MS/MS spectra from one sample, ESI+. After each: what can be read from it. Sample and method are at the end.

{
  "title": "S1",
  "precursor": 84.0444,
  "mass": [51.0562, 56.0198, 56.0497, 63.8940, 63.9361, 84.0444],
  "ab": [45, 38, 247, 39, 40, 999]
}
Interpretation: C4H6NO+; most likely C4H5NO as [M+H]+. No structure assigned. tR 494 s.
Peak assignments: 56.0497 = C3H6N+ (loss of CO) | 84.0444 = precursor

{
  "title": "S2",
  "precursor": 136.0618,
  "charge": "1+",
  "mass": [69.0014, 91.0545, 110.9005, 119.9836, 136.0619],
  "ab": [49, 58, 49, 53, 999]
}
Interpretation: Best ion formula, uncertain: C5H6N5+. tR 495 s.

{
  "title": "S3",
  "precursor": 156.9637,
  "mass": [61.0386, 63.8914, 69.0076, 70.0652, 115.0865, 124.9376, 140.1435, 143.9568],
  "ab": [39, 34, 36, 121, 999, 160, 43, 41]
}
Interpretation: Losses from the precursor: CH4O to 124.9376. tR 497 s.

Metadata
Sample origin: Komagataella phaffii
Acquired on: Q Exactive HF
Preparation in this study: HILIC separation on ACQUITY UPLC BEH Amide column (2.1 x 150 mm, 1.7 um), 10 mM ammonium formate with 0.125% formic acid, water/acetonitrile gradient; Q Exactive HF data-dependent MS/MS, positive mode.
Method: HILIC BEH Amide, positive mode, Q Exactive HF, ddMS2
Data set: Komagataella phaffii metabolites BEH Amide 10mM HCOONH4 17min
